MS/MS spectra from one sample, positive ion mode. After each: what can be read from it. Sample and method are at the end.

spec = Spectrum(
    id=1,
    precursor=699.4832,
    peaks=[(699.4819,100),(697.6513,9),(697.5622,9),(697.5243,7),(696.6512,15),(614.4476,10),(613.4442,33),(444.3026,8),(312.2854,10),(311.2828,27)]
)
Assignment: Not annotated. Elutes at 450 s.

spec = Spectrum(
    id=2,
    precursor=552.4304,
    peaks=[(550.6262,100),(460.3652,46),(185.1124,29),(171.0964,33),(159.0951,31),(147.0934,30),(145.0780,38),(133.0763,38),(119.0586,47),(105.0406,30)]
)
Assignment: By mass alone: 133.0763 C8H9N2+. Elutes at 451 s.

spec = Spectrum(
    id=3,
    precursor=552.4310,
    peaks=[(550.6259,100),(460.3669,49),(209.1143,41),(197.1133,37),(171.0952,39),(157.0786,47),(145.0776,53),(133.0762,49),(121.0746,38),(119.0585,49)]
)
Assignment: By mass alone: 133.0762 C8H9N2+. Elutes at 452 s.

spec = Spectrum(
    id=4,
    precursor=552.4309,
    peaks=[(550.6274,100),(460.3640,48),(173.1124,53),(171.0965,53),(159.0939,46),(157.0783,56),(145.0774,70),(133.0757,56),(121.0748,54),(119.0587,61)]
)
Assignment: By mass alone: 133.0757 C8H9N2+. Elutes at 454 s.

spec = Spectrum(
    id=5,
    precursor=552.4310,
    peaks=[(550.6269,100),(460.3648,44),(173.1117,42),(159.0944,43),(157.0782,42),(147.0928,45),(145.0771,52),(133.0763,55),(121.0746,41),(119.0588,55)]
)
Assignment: By mass alone: 133.0763 C8H9N2+. Elutes at 455 s.

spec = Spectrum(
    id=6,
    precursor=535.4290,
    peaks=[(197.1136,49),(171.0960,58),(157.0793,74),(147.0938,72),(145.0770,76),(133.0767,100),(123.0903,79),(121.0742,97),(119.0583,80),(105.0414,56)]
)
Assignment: No confident match or formula. Elutes at 457 s.

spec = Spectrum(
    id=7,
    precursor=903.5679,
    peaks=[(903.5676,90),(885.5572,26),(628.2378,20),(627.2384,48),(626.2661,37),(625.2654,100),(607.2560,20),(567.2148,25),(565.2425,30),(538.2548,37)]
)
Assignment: Best ion formula, uncertain: C55H75N4O7+. This spectrum alone may not be enough to confirm it. Confidence 0.56. Elutes at 459 s.
Candidates for C55H74N4O7 [M+H]+, with the chance of each: C=Cc1c(C)c2cc3nc(c4c5nc(cc6[nH]c(cc1[nH]2)c(C)c6CC)C(C)=C5C(=O)OC4(O)C(=O)OC)C(CCC(=O)OCC=C(C)CCCC(C)CCCC(C)CCCC(C)C)C3C, p=0.10; not listed, p=0.90
Peak assignments: m/z 538.2548 C29H36N3O7+; m/z 565.2425 C33H33N4O5+; m/z 567.2148 C33H31N2O7+; m/z 607.2560 C35H35N4O6+; m/z 625.2654 C35H37N4O7+

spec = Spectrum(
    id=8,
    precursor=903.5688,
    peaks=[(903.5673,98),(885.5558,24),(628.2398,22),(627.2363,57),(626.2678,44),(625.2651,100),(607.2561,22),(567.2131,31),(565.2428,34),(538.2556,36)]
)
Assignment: Best ion formula, uncertain: C55H75N4O7+. This spectrum alone may not be enough to confirm it. Confidence 0.56. Elutes at 460 s.
Candidates for C55H74N4O7 [M+H]+, with the chance of each: C=Cc1c(C)c2cc3nc(c4c5nc(cc6[nH]c(cc1[nH]2)c(C)c6CC)C(C)=C5C(=O)OC4(O)C(=O)OC)C(CCC(=O)OCC=C(C)CCCC(C)CCCC(C)CCCC(C)C)C3C, p=0.10; not listed, p=0.90
Peak assignments: m/z 538.2556 C29H36N3O7+; m/z 565.2428 C33H33N4O5+; m/z 567.2131 C33H31N2O7+; m/z 607.2561 C35H35N4O6+; m/z 625.2651 C35H37N4O7+; m/z 885.5558 C55H73N4O6+ (loss of H2O)

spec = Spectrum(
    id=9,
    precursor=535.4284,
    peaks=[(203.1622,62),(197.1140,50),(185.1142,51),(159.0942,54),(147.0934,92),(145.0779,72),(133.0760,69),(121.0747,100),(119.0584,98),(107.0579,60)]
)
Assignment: By mass alone: 133.0760 C8H9N2+. Elutes at 461 s.

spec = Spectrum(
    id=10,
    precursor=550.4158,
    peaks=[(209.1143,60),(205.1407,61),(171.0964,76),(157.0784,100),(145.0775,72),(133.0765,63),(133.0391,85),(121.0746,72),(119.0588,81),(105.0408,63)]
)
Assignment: By mass alone: 133.0765 C8H9N2+. Elutes at 465 s.

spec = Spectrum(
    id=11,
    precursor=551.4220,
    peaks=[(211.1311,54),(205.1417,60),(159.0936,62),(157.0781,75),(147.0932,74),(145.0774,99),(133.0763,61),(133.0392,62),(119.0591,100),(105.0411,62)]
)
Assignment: By mass alone: 133.0763 C8H9N2+. Elutes at 468 s.

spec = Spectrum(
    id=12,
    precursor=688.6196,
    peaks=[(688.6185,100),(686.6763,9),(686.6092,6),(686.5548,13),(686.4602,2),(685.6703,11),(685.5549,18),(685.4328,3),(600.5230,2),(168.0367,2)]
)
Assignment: Reads as inorganic or metal-containing ion. Confidence 0.80. Elutes at 472 s.

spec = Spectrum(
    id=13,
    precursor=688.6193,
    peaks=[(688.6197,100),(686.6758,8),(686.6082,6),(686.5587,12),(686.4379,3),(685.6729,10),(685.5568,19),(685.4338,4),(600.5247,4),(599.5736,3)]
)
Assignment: Reads as inorganic or metal-containing ion. Confidence 0.80. Elutes at 474 s.

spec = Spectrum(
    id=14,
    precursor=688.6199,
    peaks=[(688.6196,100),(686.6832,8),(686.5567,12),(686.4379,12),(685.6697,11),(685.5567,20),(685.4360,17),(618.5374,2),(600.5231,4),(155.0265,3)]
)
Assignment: Reads as inorganic or metal-containing ion. This scan alone may not settle the call. Confidence 0.78. Elutes at 475 s.

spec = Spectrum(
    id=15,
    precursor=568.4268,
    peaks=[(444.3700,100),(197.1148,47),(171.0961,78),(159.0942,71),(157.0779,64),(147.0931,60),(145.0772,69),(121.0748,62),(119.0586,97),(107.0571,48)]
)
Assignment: Unknown. Elutes at 477 s.

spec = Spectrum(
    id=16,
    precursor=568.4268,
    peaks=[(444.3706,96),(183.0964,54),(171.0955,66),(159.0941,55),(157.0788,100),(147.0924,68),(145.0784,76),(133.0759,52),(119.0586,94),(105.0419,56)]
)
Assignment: By mass alone: 133.0759 C8H9N2+. Elutes at 480 s.

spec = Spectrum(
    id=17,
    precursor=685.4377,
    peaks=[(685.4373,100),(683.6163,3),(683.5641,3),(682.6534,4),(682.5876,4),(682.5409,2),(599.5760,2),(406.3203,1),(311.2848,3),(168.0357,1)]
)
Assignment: Best ion formula, uncertain: C42H63NaO4P+. This ion alone may not settle the call. Elutes at 480 s.

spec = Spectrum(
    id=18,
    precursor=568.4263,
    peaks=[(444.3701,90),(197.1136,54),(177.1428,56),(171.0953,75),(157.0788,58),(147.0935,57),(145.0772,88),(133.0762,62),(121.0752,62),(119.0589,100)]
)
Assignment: By mass alone: 133.0762 C8H9N2+. Elutes at 481 s.

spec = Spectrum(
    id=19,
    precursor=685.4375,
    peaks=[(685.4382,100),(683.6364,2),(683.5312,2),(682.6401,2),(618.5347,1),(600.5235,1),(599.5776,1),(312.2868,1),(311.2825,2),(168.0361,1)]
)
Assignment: Best ion formula, uncertain: C42H63NaO4P+. This ion alone may not settle the call. Elutes at 483 s.

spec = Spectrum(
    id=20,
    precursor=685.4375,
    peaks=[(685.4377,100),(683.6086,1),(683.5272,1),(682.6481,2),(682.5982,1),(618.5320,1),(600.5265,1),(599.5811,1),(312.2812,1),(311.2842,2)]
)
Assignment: Best ion formula, uncertain: C42H63NaO4P+. This ion alone may not settle the call. Elutes at 484 s.

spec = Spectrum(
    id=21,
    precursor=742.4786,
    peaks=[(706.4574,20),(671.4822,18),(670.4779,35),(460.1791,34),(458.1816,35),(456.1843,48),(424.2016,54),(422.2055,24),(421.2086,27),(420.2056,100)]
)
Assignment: Losses from the precursor: 2 H2O to 706.4574. Elutes at 485 s.

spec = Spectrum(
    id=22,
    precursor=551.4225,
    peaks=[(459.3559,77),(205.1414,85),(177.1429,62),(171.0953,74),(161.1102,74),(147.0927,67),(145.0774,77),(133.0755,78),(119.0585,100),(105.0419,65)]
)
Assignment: By mass alone: 133.0755 C8H9N2+. Elutes at 487 s.

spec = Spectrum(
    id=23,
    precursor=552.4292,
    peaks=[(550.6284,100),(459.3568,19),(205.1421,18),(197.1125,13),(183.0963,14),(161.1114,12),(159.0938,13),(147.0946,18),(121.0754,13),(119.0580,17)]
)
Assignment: By mass alone: 121.0754 C7H9N2+. Elutes at 488 s.

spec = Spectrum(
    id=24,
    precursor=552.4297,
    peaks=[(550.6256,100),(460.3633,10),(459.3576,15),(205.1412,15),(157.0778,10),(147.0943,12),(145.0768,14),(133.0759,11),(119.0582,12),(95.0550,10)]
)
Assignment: By mass alone: 133.0759 C8H9N2+. Elutes at 490 s.

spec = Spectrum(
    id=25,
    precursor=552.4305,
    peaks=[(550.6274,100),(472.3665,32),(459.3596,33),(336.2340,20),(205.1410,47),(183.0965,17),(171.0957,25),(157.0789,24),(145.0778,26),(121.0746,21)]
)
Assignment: Unknown. Elutes at 493 s.

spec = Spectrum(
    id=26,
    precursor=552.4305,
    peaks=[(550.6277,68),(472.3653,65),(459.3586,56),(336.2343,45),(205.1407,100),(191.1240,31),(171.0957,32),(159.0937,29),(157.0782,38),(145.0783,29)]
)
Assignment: Unknown. Elutes at 498 s.

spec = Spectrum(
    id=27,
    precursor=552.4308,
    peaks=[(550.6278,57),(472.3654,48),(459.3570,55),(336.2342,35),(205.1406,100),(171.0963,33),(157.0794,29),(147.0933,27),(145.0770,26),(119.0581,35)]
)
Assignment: Not annotated. Elutes at 499 s.

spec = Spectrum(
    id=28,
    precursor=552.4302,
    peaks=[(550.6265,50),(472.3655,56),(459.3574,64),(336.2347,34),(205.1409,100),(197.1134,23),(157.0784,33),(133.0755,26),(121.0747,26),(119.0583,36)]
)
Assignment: By mass alone: 133.0755 C8H9N2+. Elutes at 502 s.

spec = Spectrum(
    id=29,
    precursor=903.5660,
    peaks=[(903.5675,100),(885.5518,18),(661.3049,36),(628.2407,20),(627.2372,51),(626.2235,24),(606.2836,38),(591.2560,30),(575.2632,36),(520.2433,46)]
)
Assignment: Best ion formula, uncertain: C55H75N4O7+. This spectrum alone may not be enough to confirm it. Elutes at 509 s.

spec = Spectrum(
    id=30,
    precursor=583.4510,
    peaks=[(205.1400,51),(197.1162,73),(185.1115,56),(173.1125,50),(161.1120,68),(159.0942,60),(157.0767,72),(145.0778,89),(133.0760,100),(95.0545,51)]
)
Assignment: By mass alone: 133.0760 C8H9N2+. Elutes at 510 s.

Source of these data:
Species: Moorena bouillonii
MS platform: impact HD
Setting: Guam
Extract: dichloromethane-methanol (2:1)
Latitude and longitude as deposited: 13.44 N, 144.63 E
Material: cyanobacterial biomass
Shrimp association: shrimp
Dataset: Moorena bouillonii extracts
Accession: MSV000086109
